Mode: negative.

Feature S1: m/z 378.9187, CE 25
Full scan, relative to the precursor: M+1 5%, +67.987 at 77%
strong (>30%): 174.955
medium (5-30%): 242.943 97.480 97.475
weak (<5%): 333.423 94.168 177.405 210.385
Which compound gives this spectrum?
Reads as inorganic or metal-containing ion. (p = 0.80). Elutes at 363 s.

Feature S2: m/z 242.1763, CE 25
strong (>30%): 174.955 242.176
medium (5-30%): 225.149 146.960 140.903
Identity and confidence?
Tentative composition C13H24NO3-. This spectrum alone may not be enough to confirm it. Some main peaks are unassigned, so the spectrum may be mixed. Elutes at 361 s.

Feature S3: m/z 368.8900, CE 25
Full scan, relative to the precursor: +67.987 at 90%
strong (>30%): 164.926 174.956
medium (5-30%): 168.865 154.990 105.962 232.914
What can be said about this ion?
Reads as inorganic or metal-containing ion. (p = 0.80). Elutes at 367 s.

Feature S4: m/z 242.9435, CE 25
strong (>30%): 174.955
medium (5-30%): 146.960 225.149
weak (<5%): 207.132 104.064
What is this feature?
Reads as inorganic or metal-containing ion. A better scan would help confirm this. (p = 0.78) The spectrum may be mixed. Elutes at 373 s.

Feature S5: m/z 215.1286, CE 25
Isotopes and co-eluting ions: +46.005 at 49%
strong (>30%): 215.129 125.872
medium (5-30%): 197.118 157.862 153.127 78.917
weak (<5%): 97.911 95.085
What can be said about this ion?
Composition C11H19O4-; not identified further. A better scan would help confirm this. Elutes at 373 s.

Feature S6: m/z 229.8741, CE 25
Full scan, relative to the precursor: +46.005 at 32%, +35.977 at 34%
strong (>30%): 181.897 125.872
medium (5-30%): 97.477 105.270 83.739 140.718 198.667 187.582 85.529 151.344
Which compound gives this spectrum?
Reads as inorganic or metal-containing ion. A better scan would help confirm this. (p = 0.78). Elutes at 366 s.

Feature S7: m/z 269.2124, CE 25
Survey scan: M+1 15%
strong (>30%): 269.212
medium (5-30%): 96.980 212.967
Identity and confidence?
Composition C16H29O3-; not identified further. A better scan would help confirm this. Elutes at 371 s.

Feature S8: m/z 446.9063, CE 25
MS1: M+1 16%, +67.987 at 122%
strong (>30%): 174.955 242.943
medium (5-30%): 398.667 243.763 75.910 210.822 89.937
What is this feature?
Reads as inorganic or metal-containing ion. (p = 0.65). Elutes at 368 s.

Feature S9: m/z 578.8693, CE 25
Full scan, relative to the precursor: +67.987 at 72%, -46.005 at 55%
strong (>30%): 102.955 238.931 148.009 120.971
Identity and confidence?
Reads as inorganic or metal-containing ion. (p = 0.65). Elutes at 378 s.

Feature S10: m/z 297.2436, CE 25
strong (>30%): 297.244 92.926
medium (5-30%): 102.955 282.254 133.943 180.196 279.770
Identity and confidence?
Tentative composition C18H33O3-. The spectrum may be mixed. Elutes at 367 s.

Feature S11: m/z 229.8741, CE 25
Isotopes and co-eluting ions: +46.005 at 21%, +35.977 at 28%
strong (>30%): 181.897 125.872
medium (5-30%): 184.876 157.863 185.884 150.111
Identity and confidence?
Reads as inorganic or metal-containing ion. (p = 0.80). Elutes at 375 s.

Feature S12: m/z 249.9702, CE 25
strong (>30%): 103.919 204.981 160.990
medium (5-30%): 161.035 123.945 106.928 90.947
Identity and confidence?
Reads as inorganic or metal-containing ion. (p = 0.80) The spectrum may be mixed. Elutes at 365 s.

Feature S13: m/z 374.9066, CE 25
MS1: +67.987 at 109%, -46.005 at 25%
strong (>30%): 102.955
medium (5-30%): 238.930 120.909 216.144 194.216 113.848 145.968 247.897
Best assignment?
Reads as inorganic or metal-containing ion. (p = 0.65). Elutes at 367 s.

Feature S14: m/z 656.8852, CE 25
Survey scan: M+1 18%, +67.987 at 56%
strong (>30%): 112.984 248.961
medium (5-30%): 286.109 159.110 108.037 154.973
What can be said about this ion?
Reads as inorganic or metal-containing ion. (p = 0.65). Elutes at 367 s.

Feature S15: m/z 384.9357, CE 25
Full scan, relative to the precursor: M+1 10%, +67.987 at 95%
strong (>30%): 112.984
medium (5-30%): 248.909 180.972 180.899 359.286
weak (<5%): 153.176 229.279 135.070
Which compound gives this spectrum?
Reads as salt cluster ion (C6O6F9Na2-). (p = 0.94). Elutes at 362 s.

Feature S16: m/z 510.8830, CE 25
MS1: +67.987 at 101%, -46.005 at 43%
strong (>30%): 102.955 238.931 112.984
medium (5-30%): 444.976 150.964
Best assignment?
Reads as inorganic or metal-containing ion. (p = 0.65). Elutes at 379 s.

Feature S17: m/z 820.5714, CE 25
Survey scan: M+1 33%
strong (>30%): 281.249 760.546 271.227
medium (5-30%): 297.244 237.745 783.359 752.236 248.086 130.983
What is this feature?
Tentative composition C43H83NO11P-. A better scan would help confirm this. Elutes at 373 s.

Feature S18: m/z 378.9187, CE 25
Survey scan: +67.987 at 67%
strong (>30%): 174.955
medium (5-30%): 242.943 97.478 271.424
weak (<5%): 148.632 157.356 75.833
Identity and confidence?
Reads as inorganic or metal-containing ion. (p = 0.80). Elutes at 371 s.

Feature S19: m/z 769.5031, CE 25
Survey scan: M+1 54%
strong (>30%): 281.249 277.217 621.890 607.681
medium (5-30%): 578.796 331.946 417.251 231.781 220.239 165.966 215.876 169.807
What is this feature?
Likely formula C42H75O10P ([M-H]-, ion C42H74O10P-). Elutes at 378 s.

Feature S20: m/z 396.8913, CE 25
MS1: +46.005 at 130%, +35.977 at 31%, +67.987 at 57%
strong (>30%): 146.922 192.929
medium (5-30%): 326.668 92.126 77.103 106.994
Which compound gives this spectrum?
Reads as inorganic or metal-containing ion. (p = 0.65). Elutes at 362 s.

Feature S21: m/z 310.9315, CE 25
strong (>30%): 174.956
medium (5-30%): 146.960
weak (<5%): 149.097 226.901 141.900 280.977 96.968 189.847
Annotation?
Reads as inorganic or metal-containing ion. (p = 0.80) The spectrum may be mixed. Elutes at 362 s.

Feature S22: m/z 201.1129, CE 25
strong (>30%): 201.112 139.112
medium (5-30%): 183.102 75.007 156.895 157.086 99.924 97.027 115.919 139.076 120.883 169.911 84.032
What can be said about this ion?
Composition C10H17O4-; not identified further. A better scan would help confirm this. The spectrum may be mixed. Elutes at 373 s.

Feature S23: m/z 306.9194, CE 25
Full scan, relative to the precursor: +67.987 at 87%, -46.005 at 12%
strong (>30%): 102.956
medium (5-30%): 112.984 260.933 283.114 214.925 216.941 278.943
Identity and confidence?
Reads as inorganic or metal-containing ion. (p = 0.80). Elutes at 371 s.

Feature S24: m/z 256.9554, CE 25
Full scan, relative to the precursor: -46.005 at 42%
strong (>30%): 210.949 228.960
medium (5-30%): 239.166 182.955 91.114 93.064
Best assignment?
Reads as inorganic or metal-containing ion. (p = 0.80). Elutes at 374 s.

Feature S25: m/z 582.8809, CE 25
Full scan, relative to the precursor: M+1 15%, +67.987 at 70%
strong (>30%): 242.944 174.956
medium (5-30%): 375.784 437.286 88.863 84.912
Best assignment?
Reads as inorganic or metal-containing ion. (p = 0.65). Elutes at 374 s.

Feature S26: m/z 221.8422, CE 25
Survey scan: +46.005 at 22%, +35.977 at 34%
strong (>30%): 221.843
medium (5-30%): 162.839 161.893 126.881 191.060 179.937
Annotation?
Reads as inorganic or metal-containing ion. (p = 0.65). Elutes at 379 s.

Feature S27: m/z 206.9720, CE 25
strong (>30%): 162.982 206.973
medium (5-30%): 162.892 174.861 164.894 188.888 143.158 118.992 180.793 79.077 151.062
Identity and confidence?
Reads as inorganic or metal-containing ion. (p = 0.80). Elutes at 364 s.

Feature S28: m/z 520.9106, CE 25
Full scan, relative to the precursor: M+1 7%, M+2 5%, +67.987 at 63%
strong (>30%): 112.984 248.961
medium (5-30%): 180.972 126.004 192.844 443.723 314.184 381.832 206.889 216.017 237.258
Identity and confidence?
Reads as inorganic or metal-containing ion. (p = 0.80). Elutes at 379 s.

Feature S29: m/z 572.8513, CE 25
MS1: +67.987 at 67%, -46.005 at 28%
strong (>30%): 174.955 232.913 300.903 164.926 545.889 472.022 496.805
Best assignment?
Reads as inorganic or metal-containing ion. (p = 0.65). Elutes at 370 s.

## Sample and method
Source: Homo sapiens
Acquired on: Thermo Q Exactive Orbitrap
Run details: blank injection
Study design: Targeted lipidomics of RCC4 clear cell renal carcinoma cells comparing STBD1 knockdown with control shRNA cells. The study asks how STBD1 affects lipid composition and lipid droplet metabolism. Runs were acquired in positive and negative ion mode, with pooled QC runs.
Medium: DMEM with 10% fetal bovine serum
Strain: RCC4
Method: negative ion mode
Genotype: control shRNA (shNC)
Extract: methanol-chloroform lipid extraction
Material: renal cancer cells
Project: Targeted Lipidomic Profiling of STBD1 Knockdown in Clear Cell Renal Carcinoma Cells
